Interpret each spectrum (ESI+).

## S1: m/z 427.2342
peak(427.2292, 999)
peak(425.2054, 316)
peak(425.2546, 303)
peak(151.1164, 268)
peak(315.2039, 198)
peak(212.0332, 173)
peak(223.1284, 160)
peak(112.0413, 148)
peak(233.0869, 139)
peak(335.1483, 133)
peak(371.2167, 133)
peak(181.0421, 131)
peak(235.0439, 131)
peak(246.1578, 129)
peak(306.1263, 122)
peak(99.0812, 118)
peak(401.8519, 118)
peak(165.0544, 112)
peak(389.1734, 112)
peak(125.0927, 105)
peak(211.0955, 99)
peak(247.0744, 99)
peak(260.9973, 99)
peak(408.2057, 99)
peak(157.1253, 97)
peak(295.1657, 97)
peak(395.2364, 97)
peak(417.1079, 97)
Tentative composition C20H36NaO8+. Another ion of the same compound would help confirm this. Retention time: 4.2 min.

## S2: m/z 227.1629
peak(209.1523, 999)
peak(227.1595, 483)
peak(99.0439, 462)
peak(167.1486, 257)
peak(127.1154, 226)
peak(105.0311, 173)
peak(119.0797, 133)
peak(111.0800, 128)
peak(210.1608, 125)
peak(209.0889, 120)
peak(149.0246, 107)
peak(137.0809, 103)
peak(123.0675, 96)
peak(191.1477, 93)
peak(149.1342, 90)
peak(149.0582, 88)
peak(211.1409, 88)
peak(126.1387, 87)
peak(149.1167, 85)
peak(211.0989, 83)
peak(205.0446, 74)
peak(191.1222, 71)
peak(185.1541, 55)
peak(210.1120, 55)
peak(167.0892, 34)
Tentative composition C13H23O3+. Retention time: 4.2 min.
Annotated peaks: m/z 209.1523 C13H21O2+ (loss of H2O); m/z 185.1541 C11H21O2+ (loss of C2H2O); m/z 149.1342 C11H17+ (loss of C2H6O3); m/z 149.1167 C7H17O3+ (loss of C6H6); m/z 111.0800 C7H11O+; m/z 99.0439 C5H7O2+

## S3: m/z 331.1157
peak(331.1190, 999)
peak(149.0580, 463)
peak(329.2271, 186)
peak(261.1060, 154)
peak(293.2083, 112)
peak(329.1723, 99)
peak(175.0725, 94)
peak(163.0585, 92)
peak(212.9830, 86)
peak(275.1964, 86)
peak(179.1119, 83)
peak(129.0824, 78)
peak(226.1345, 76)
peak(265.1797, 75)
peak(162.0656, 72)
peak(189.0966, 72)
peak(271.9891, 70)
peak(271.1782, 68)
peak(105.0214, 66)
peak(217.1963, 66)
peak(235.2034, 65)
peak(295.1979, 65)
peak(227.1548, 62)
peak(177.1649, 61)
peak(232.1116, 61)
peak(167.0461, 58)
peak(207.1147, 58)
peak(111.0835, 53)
Tentative composition C18H19O6+. This scan alone may not settle the call. Retention time: 4.3 min.

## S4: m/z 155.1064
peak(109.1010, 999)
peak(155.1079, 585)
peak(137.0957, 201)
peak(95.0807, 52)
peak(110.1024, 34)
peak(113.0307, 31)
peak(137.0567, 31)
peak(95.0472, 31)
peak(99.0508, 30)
Likely formula C9H14O2 ([M+H]+, ion C9H15O2+). This scan alone may not settle the call. Retention time: 4.3 min.
Annotated peaks: m/z 155.1079 C9H15O2+ precursor; m/z 137.0957 C9H13O+ (loss of H2O); m/z 109.1010 C8H13+ (loss of CH2O2)
Candidates for C9H14O2 [M+H]+, with the chance of each: 4-methyl-2-propan-2-yl-2,3-dihydropyran-6-one, CC1=CC(=O)OC(C(C)C)C1: 0.34; 2-nonen-4-olide, CCCCCC1C=CC(=O)O1: 0.14; 2-butan-2-yl-2,3-dihydropyran-6-one, CCC(C)C1CC=CC(=O)O1: 0.03; 2-butyl-3-methyl-2H-furan-5-one, CCCCC1OC(=O)C=C1C: 0.03; 2-(3-methylcyclohexen-1-yl)acetic acid, CC1C=C(CC(=O)O)CCC1: 0.03; none of these: 0.43

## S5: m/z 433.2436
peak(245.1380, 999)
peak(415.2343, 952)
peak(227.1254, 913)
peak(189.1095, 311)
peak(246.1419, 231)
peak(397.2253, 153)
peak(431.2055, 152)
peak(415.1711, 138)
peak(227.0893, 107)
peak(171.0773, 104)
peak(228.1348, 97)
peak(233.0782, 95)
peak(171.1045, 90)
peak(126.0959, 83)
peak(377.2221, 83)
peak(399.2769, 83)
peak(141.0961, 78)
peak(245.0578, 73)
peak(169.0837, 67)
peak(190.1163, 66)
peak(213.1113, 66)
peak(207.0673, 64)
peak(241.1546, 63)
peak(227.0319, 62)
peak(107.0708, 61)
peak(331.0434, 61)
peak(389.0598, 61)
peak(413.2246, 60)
Tentative composition C21H37O9+. Retention time: 4.3 min.
Annotated peaks: m/z 415.2343 C21H35O8+ (loss of H2O); m/z 397.2253 C21H33O7+ (loss of 2 H2O); m/z 245.1380 C12H21O5+; m/z 227.1254 C12H19O4+; m/z 227.0893 C11H15O5+; m/z 213.1113 C11H17O4+; m/z 207.0673 C11H11O4+; m/z 107.0708 C4H11O3+

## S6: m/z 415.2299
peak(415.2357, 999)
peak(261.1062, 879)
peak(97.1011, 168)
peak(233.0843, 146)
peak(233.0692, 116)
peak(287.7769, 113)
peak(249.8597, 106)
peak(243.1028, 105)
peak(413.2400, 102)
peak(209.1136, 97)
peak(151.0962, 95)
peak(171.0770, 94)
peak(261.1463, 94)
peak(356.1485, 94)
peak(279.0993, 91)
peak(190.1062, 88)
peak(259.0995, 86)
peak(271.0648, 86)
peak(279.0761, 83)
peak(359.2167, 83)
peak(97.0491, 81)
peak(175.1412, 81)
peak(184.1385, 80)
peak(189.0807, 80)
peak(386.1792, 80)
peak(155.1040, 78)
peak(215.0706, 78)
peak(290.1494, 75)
Tentative composition C21H35O8+. Another ion of the same compound would help confirm this. Some main peaks are unassigned, so the spectrum may be mixed. Retention time: 4.3 min.

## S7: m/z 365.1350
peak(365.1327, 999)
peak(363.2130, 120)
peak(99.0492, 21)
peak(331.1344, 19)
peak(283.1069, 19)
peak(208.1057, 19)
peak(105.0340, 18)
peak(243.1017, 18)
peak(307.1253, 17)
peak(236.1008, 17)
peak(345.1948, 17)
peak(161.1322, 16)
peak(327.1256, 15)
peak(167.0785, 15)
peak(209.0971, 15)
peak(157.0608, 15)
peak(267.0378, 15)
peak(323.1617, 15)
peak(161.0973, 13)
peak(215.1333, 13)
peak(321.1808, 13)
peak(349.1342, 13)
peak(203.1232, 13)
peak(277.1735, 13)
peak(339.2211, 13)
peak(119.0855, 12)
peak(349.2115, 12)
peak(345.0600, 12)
Tentative composition C20H22NaO5+. Another ion of the same compound would help confirm this. Retention time: 4.4 min.

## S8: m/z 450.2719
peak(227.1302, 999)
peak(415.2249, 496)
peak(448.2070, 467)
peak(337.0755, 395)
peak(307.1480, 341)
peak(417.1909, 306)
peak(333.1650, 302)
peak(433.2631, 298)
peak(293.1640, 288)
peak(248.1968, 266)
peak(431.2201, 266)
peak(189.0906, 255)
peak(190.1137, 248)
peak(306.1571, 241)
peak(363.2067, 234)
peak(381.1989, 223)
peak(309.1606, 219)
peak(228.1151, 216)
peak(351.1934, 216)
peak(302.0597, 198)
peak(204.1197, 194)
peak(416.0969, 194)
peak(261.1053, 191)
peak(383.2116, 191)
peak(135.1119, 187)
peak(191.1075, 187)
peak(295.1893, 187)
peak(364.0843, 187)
Ion formula C21H40NO9+; adduct and structure open. This scan alone may not settle the call. Retention time: 4.4 min.

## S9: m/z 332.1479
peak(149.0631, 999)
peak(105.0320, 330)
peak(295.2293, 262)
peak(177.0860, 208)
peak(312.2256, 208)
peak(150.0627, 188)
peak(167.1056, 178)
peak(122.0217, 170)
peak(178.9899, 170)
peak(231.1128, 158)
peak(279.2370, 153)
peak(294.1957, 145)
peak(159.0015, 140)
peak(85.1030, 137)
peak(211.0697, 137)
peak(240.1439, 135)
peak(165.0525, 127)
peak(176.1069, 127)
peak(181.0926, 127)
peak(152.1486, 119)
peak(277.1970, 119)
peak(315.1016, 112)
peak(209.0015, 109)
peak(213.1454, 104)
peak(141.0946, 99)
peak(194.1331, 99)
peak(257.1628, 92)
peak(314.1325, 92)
Tentative composition C18H22NO5+. This scan alone may not settle the call. Some main peaks are unassigned, so the spectrum may be mixed. Retention time: 4.4 min.

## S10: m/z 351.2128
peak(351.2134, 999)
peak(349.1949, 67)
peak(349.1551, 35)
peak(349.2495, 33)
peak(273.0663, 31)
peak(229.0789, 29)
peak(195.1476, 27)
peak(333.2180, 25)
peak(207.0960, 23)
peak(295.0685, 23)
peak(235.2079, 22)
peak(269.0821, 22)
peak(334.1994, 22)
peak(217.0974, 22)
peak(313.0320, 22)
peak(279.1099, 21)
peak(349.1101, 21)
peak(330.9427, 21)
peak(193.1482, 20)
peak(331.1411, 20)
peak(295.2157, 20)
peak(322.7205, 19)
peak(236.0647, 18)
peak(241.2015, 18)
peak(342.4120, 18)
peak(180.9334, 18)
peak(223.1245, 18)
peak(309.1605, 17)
Tentative composition C20H31O5+. This scan alone may not settle the call. Retention time: 4.4 min.

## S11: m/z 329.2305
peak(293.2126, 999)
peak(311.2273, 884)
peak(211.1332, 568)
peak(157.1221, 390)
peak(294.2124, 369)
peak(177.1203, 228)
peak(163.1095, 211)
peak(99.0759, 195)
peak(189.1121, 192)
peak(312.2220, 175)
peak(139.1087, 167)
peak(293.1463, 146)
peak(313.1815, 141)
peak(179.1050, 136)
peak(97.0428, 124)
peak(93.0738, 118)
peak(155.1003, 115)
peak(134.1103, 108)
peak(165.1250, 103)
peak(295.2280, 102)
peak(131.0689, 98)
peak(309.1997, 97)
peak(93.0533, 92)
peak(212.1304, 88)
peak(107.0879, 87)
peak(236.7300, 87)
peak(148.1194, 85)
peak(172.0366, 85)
Ion formula C18H33O5+; adduct and structure open. This scan alone may not settle the call. Some main peaks are unassigned, so the spectrum may be mixed. Retention time: 4.4 min.

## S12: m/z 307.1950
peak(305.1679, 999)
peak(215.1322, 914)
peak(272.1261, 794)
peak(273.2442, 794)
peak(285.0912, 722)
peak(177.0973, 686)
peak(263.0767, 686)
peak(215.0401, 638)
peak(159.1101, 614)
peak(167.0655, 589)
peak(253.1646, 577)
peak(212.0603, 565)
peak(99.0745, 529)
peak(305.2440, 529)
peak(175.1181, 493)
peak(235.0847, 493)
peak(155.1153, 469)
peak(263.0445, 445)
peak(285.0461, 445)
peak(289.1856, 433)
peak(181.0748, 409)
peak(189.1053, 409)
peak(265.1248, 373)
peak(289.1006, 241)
Neutral losses: H2O to 289.1856, 3 H2O to 253.1646. Formula: undetermined. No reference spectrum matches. Retention time: 4.4 min.

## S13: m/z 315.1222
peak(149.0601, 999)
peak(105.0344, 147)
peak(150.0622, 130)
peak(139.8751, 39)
[M+H]+ of C18H18O5, probably Diethylene glycol dibenzoate, O=C(OCCOCCOC(=O)c1ccccc1)c1ccccc1. This scan alone may not settle the call. Retention time: 4.5 min.
Annotated peaks: m/z 149.0601 C9H9O2+ (*CCOC(=O)c1ccccc1); m/z 105.0344 C7H5O+ benzoyl
Candidates for C18H18O5 [M+H]+, with the chance of each: Diethylene glycol dibenzoate, O=C(OCCOCCOC(=O)c1ccccc1)c1ccccc1: 0.87; none of these: 0.13

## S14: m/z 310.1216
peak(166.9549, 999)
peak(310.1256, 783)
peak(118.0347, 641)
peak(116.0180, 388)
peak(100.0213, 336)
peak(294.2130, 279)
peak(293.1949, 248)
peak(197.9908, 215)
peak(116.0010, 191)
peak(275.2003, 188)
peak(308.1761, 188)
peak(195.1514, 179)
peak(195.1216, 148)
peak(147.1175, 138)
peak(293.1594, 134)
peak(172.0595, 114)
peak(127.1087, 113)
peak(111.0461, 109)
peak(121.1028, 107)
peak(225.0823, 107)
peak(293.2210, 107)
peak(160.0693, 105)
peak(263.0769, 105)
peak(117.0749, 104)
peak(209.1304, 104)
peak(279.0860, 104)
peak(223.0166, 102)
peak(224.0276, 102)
Likely formula C12H24NO4PS ([M+H]+, ion C12H25NO4PS+). This scan alone may not settle the call. Retention time: 4.5 min.
Annotated peaks: m/z 310.1256 C12H25NO4PS+ precursor; m/z 223.0166 C7H12O4PS+ (loss of C5H13N); m/z 209.1304 C9H22O3P+; m/z 166.9549 C3H4O4PS+; m/z 147.1175 C11H15+; m/z 121.1028 C9H13+; m/z 117.0749 C6H13S+; m/z 116.0180 C4H6NOS+; m/z 100.0213 C4H6NS+

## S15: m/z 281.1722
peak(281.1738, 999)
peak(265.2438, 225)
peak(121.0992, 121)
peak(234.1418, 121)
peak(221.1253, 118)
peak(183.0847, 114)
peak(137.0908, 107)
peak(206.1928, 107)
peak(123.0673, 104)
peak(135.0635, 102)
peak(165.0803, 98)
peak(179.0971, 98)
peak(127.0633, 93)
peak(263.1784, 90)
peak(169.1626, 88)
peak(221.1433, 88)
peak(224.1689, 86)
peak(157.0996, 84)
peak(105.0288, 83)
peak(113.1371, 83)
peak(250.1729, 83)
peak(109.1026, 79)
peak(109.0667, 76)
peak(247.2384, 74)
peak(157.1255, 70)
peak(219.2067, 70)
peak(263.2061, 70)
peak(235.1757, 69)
Tentative composition C16H25O4+. This spectrum alone may not be enough to confirm it. Retention time: 4.5 min.

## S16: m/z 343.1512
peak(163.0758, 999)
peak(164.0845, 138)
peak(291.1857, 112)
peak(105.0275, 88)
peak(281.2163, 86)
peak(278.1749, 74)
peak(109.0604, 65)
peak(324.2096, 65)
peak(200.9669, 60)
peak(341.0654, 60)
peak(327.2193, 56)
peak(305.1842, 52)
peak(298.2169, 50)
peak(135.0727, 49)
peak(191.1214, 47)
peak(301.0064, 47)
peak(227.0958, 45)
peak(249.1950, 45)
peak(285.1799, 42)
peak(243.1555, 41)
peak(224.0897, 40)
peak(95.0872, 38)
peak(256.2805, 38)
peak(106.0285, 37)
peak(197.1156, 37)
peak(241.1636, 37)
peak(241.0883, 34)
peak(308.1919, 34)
Tentatively Di(propylene glycol) dibenzoate, CC(COCC(C)OC(=O)c1ccccc1)OC(=O)c1ccccc1 or a related isomer (C20H22O5, [M+H]+). Retention time: 4.5 min.
Annotated peaks: m/z 163.0758 C10H11O2+
Candidates for C20H22O5 [M+H]+, with the chance of each: Di(propylene glycol) dibenzoate, CC(COCC(C)OC(=O)c1ccccc1)OC(=O)c1ccccc1: 0.43; none of these: 0.57

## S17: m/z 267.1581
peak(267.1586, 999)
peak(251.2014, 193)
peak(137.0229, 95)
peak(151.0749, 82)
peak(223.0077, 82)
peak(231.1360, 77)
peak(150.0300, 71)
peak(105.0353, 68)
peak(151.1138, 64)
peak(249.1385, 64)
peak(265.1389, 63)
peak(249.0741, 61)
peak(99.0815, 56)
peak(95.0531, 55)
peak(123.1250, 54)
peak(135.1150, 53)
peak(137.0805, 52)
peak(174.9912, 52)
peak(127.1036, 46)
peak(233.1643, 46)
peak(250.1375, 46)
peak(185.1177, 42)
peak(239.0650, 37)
Tentative composition C15H23O4+. This scan alone may not settle the call. Retention time: 4.6 min.

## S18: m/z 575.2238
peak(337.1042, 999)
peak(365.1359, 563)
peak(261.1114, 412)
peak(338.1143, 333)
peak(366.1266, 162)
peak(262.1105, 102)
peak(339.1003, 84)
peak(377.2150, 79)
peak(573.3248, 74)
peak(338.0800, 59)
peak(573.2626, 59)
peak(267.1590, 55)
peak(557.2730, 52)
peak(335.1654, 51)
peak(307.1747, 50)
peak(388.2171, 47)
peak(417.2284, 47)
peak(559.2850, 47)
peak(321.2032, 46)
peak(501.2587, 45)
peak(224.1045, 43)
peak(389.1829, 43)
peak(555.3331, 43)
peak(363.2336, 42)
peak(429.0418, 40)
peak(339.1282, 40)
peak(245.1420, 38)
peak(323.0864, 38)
Likely formula C31H36O9 ([M+Na]+, ion C31H36NaO9+). This scan alone may not settle the call. Retention time: 4.6 min.
Annotated peaks: m/z 389.1829 C18H29O9+; m/z 339.1003 C21H16NaO3+; m/z 307.1747 C14H27O7+

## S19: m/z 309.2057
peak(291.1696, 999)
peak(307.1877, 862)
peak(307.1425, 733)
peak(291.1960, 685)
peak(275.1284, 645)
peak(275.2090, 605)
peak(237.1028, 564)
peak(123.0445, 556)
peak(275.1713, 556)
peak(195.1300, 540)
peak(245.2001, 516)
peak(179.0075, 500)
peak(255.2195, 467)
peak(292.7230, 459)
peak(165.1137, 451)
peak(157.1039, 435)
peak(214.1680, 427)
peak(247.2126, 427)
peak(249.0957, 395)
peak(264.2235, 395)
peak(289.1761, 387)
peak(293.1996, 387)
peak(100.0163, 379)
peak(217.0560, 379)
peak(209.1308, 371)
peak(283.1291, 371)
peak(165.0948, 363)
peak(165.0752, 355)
Tentative composition C18H29O4+. This scan alone may not settle the call. Some main peaks are unassigned, so the spectrum may be mixed. Retention time: 4.6 min.

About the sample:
Source: Homo sapiens
Acquired on: maXis
Study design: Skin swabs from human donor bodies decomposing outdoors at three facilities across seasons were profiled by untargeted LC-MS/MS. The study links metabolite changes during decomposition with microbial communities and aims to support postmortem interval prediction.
Treatment: decomposition of donor body outdoors
Extract: 80% methanol
Method: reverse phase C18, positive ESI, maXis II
Material: skin swab
Clinical group: deceased
Dataset: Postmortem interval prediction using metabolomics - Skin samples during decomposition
